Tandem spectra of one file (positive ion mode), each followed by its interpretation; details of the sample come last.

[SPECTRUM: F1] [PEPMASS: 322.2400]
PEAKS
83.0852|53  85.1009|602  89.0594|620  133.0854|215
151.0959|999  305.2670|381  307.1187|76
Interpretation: By mass alone: 133.0854 C6H13O3+, 89.0594 C4H9O2+, 85.1009 C6H13+, 83.0852 C6H11+. No formula scored well. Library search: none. Eluted at 10.3 min.

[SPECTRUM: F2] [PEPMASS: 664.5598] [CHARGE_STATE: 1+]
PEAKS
210.1845|999 [C13H24NO+]  227.2112|237 [C13H27N2O+]  228.1948|75 [C13H26NO2+]  420.3456|53 [C26H46NO3+]
437.3721|293 [C26H49N2O3+]  496.2669|56
Interpretation: Tentative composition C39H74N3O5+. (p = 0.57). Eluted at 10.4 min.

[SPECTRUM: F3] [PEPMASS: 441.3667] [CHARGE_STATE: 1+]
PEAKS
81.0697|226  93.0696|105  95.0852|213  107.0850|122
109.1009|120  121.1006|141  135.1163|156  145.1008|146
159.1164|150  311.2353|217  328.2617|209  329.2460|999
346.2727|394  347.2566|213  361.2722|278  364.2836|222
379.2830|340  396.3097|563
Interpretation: Losses from the precursor: C2H7N to 396.3097. By mass alone: 159.1164 C12H15+, 145.1008 C11H13+, 135.1163 C10H15+, 121.1006 C9H13+, 109.1009 C8H13+, 107.0850 C8H11+, 95.0852 C7H11+, 93.0696 C7H9+, 81.0697 C6H9+. Ranked ion formulas (unconfirmed): C25H49N2O4+, score 0.23. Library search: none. Eluted at 10.4 min.

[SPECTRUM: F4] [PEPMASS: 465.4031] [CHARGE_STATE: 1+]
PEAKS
81.0697|364 [C6H9+]  93.0696|148 [C7H9+]  95.0852|376 [C7H11+]  105.0695|136 [C8H9+]
107.0850|148 [C8H11+]  109.1007|190 [C8H13+]  119.0849|151 [C9H11+]  121.1005|199 [C9H13+]
135.1161|158 [C10H15+]  145.1006|182 [C11H13+]  395.3293|185  412.3557|459 [C28H46NO+ (loss of 2 H2O + NH3)]
413.3398|999  430.3659|789 [C28H48NO2+ (loss of H2O + NH3)]  431.3507|315  447.3945|150
448.3772|230 [C28H50NO3+ (loss of NH3)]  465.4018|314 [C28H53N2O3+ precursor]
Interpretation: Ion formula C28H53N2O3+; adduct and structure open. (p = 0.94). Eluted at 10.6 min.

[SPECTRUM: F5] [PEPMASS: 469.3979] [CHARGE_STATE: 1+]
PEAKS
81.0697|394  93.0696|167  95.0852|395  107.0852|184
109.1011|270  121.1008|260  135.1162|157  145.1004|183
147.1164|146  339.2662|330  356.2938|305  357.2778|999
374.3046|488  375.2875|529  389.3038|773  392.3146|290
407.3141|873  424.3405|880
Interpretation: Losses from the precursor: C2H7N to 424.3405. By mass alone: 147.1164 C11H15+, 145.1004 C11H13+, 135.1162 C10H15+, 121.1008 C9H13+, 109.1011 C8H13+, 107.0852 C8H11+, 95.0852 C7H11+, 93.0696 C7H9+, 81.0697 C6H9+. Ranked ion formulas (unconfirmed): C27H53N2O4+, score 0.24. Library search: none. Eluted at 10.8 min.

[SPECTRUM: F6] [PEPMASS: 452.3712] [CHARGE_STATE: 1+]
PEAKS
89.0595|100  95.0852|88 [C7H11+]  133.0852|62  149.0226|252 [C8H5O3+]
182.1524|121 [C11H20NO+]  210.1844|685 [C13H24NO+]  214.1794|173 [C12H24NO2+]  242.2104|999 [C14H28NO2+]
327.0774|92  369.1233|68  420.3471|58  452.3694|62 [C27H50NO4+ precursor]
Interpretation: Tentative composition C27H50NO4+. (p = 0.84). Eluted at 11.0 min.

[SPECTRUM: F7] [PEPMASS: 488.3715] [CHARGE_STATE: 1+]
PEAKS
189.0899|99 [C12H13O2+]  201.0532|63 [C12H9O3+]  207.1008|40 [C12H15O3+]  229.1208|90 [C15H17O2+]
245.1519|152 [C16H21O2+]  257.1161|343 [C16H17O3+]  271.1305|41  285.1841|72 [C19H25O2+]
313.1782|999  331.1886|113 [C20H27O4+]  353.2452|117  369.2411|853
387.2515|812 [C24H35O4+]  425.3039|132 [C28H41O3+ (loss of C2H9NO)]  439.3185|282 [C29H43O3+ (loss of CH7NO)]  443.3135|767 [C28H43O4+ (loss of C2H7N)]
Interpretation: Tentative composition C30H50NO4+. (p = 0.83). Eluted at 11.1 min.

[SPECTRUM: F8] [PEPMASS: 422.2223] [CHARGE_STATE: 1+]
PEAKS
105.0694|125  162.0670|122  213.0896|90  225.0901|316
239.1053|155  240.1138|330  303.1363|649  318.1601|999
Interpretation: By mass alone: 105.0694 C8H9+. Ranked ion formulas (unconfirmed): C26H33NO2P+, score 0.18. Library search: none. Eluted at 11.4 min.

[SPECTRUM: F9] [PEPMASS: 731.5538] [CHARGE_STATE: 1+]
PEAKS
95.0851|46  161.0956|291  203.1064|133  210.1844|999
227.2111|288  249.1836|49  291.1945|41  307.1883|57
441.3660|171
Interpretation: Ranked ion formulas (unconfirmed): C43H75N2O7+, score 0.36. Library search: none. Eluted at 11.5 min.

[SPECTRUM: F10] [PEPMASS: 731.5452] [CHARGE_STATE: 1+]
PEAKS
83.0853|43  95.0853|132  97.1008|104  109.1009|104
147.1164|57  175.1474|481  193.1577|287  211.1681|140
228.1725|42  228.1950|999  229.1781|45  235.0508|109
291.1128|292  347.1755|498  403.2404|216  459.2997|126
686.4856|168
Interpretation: By mass alone: 147.1164 C11H15+, 109.1009 C8H13+, 97.1008 C7H13+, 95.0853 C7H11+. No formula scored well. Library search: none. Eluted at 12.0 min.

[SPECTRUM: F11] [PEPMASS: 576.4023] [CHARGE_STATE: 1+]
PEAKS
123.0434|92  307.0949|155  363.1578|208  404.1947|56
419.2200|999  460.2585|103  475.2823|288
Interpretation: Ranked ion formulas (unconfirmed): C37H54NO4+, score 0.84. Under C37H54NO4+: fragments: 475.2823 C31H39O4+, 419.2200 C27H31O4+, 363.1578 C23H23O4+, 307.0949 C19H15O4+, 123.0434 C7H7O2+. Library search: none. Eluted at 12.2 min.

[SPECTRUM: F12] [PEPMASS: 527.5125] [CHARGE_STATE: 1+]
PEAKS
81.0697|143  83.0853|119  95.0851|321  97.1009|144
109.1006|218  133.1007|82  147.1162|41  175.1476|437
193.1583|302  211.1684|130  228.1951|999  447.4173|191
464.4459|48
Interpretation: Ranked ion formulas (unconfirmed): C32H67N2O3+, score 0.69. The first would be C32H66N2O3 as [M+H]+. Under C32H67N2O3+: fragment formulas: 464.4459 C30H58NO2+, 228.1951 C13H26NO2+, 211.1684 C13H23O2+, 193.1583 C13H21O+, 175.1476 C13H19+, 147.1162 C11H15+, 133.1007 C10H13+, 109.1006 C8H13+, 97.1009 C7H13+, 95.0851 C7H11+, 83.0853 C6H11+, 81.0697 C6H9+. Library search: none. Eluted at 12.5 min.

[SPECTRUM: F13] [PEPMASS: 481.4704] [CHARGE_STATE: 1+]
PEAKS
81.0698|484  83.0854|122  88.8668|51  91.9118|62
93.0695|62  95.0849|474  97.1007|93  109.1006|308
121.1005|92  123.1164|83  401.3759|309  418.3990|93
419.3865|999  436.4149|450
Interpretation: By mass alone: 123.1164 C9H15+, 121.1005 C9H13+, 109.1006 C8H13+, 97.1007 C7H13+, 95.0849 C7H11+, 93.0695 C7H9+, 83.0854 C6H11+, 81.0698 C6H9+. Ranked ion formulas (unconfirmed): C30H61N2O2+, score 0.22. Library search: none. Eluted at 13.0 min.

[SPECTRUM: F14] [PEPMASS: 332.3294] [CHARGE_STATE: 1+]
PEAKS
91.0539|450 [C7H7+]  240.2676|285 [C16H34N+ (loss of C7H8)]  332.3297|999 [C23H42N+ precursor]
Interpretation: [M]+ of C23H42N: Benzyl-dimethyl-tetradecylammonium, CCCCCCCCCCCCCC[N+](C)(C)Cc1ccccc1, or an isomer much like it. (p = 0.97). Eluted at 13.1 min.
Possible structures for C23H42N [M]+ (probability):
Benzyl-dimethyl-tetradecylammonium, CCCCCCCCCCCCCC[N+](C)(C)Cc1ccccc1 97%
not listed 3%

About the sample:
Source given for the study: environmental samples
Instrument: Q Exactive
Study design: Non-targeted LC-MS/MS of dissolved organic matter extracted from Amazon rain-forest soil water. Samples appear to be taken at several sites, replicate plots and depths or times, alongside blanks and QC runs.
Run details: material: soil dissolved organic matter; method: C18 reverse phase, positive mode, Q Exactive; extract: solid phase extraction (PPL), methanol
Project: Soil DOM
Accession: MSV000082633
